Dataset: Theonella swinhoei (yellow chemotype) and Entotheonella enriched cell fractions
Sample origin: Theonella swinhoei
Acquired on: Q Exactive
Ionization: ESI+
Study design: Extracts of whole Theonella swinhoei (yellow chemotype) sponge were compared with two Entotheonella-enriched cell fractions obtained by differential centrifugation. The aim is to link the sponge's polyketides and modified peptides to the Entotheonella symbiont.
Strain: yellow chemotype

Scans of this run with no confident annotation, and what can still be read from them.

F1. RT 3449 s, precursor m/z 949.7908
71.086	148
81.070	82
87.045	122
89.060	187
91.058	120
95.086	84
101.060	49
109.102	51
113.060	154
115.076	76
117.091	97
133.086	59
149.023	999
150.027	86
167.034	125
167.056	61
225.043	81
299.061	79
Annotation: By mass alone: 89.060 C4H9O2+, 87.045 C4H7O2+, 71.086 C5H11+. Possible markers: 89.060 (polyethylene glycol unit).

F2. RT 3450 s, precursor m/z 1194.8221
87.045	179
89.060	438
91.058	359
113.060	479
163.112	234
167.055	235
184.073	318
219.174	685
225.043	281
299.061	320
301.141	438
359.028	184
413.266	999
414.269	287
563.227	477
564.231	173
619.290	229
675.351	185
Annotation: By mass alone: 89.060 C4H9O2+, 87.045 C4H7O2+. Possible markers: 89.060 (polyethylene glycol unit).

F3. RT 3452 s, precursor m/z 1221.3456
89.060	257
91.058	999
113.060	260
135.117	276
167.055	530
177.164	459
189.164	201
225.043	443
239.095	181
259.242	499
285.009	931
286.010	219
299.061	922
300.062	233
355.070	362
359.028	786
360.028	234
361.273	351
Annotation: Likely siloxane background ion.

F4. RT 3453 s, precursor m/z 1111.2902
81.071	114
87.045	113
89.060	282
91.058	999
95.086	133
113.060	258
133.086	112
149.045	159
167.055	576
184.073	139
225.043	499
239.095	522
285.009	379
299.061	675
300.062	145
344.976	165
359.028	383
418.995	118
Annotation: Likely siloxane background ion.

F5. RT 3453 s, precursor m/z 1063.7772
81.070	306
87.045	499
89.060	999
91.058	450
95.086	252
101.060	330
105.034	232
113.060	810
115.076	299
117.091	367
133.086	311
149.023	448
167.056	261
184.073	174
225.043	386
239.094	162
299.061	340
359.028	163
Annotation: By mass alone: 89.060 C4H9O2+, 87.045 C4H7O2+, 81.070 C6H9+. Possible markers: 89.060 (polyethylene glycol unit).

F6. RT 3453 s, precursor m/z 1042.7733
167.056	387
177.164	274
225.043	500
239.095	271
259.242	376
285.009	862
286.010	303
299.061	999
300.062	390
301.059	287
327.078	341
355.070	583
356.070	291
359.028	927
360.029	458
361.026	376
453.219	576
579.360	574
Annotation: Likely siloxane background ion.

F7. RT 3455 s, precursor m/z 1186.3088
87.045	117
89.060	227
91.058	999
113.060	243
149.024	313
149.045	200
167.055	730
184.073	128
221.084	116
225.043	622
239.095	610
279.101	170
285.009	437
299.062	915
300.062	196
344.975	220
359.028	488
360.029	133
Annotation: Likely siloxane background ion.

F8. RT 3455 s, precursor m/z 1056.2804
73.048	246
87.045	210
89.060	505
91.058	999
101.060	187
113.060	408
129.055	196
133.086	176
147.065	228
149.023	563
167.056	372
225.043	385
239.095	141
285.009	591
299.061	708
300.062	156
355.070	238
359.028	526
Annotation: By mass alone: 89.060 C4H9O2+, 87.045 C4H7O2+. Possible markers: 89.060 (polyethylene glycol unit).

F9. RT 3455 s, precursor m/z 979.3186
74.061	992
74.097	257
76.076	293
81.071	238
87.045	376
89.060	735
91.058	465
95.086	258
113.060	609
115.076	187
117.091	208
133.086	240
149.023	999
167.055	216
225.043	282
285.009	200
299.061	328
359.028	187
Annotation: By mass alone: 89.060 C4H9O2+, 87.045 C4H7O2+, 81.071 C6H9+, 76.076 C3H10NO+, 74.097 C4H12N+, 74.061 C3H8NO+. Possible markers: 89.060 (polyethylene glycol unit).

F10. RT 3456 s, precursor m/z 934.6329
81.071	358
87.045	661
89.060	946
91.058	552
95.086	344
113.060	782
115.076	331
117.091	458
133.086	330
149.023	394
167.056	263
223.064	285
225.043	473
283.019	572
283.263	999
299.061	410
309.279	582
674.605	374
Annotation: By mass alone: 89.060 C4H9O2+, 87.045 C4H7O2+, 81.071 C6H9+. Possible markers: 89.060 (polyethylene glycol unit).

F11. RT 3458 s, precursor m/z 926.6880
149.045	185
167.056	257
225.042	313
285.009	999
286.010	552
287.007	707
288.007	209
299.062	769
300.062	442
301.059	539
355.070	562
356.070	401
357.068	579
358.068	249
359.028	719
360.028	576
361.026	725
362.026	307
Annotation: Likely siloxane background ion.

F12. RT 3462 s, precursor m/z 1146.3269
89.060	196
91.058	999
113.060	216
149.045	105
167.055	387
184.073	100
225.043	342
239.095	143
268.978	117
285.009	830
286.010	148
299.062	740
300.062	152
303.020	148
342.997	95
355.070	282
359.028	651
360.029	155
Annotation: Likely siloxane background ion.

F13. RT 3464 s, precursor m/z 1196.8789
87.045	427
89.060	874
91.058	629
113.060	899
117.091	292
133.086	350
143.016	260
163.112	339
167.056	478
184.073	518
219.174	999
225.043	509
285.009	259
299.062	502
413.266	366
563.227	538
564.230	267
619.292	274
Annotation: By mass alone: 89.060 C4H9O2+, 87.045 C4H7O2+. Possible markers: 89.060 (polyethylene glycol unit).

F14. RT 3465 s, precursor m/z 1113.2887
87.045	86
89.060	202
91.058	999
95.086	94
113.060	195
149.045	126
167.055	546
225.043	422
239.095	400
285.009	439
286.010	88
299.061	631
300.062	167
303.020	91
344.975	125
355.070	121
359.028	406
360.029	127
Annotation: Likely siloxane background ion.

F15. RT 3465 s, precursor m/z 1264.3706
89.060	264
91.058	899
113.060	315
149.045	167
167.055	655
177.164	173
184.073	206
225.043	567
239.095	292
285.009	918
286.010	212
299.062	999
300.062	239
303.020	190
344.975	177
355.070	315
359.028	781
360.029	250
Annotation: By mass alone: 89.060 C4H9O2+. Possible markers: 89.060 (polyethylene glycol unit).

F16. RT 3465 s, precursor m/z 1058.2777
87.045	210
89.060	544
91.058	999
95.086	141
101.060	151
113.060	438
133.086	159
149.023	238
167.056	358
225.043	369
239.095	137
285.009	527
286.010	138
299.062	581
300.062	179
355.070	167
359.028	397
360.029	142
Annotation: Likely siloxane background ion.

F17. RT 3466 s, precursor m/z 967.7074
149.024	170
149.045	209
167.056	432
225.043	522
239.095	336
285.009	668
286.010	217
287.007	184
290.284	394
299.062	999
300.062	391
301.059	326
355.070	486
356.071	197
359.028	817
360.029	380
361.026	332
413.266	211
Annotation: Likely siloxane background ion.

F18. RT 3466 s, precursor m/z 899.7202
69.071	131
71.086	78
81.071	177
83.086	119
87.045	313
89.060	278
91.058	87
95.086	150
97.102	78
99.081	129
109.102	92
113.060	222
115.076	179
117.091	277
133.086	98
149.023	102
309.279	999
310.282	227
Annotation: By mass alone: 97.102 C7H13+, 89.060 C4H9O2+, 87.045 C4H7O2+, 83.086 C6H11+, 81.071 C6H9+, 71.086 C5H11+, 69.071 C5H9+. Possible markers: 89.060 (polyethylene glycol unit).

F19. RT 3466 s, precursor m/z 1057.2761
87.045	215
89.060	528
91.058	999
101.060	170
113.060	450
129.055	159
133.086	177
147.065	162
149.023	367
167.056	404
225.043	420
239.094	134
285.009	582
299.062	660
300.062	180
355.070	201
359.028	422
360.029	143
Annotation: By mass alone: 89.060 C4H9O2+, 87.045 C4H7O2+. Possible markers: 89.060 (polyethylene glycol unit).

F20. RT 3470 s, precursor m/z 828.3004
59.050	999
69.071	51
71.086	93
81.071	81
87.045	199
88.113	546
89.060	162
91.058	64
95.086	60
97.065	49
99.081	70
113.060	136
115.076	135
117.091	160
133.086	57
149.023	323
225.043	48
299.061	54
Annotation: By mass alone: 89.060 C4H9O2+, 88.113 C5H14N+, 87.045 C4H7O2+, 81.071 C6H9+, 71.086 C5H11+, 69.071 C5H9+, 59.050 C3H7O+. Possible markers: 89.060 (polyethylene glycol unit).

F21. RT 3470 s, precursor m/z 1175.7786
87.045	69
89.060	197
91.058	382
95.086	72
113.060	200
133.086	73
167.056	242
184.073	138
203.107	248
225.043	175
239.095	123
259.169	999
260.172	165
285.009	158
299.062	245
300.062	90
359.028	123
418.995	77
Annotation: By mass alone: 89.060 C4H9O2+, 87.045 C4H7O2+. Possible markers: 89.060 (polyethylene glycol unit).

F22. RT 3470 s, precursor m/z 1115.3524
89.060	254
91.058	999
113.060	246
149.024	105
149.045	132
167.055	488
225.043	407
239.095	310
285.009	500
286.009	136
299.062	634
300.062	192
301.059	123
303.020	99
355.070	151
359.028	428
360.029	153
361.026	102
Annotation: Likely siloxane background ion.

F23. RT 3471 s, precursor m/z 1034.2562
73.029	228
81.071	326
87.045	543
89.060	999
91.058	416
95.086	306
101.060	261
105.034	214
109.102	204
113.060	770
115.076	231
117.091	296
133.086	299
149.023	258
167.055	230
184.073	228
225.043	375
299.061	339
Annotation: By mass alone: 89.060 C4H9O2+, 87.045 C4H7O2+, 81.071 C6H9+, 73.029 C3H5O2+. Possible markers: 89.060 (polyethylene glycol unit).

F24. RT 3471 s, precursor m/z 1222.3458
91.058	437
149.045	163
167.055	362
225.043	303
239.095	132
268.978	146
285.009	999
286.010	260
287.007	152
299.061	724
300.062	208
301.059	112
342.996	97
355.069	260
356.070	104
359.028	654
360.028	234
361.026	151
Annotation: Likely siloxane background ion.

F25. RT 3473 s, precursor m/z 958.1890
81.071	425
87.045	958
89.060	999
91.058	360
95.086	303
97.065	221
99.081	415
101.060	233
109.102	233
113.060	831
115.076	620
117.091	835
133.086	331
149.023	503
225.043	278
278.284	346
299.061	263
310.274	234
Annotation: By mass alone: 89.060 C4H9O2+, 87.045 C4H7O2+, 81.071 C6H9+. Possible markers: 89.060 (polyethylene glycol unit).
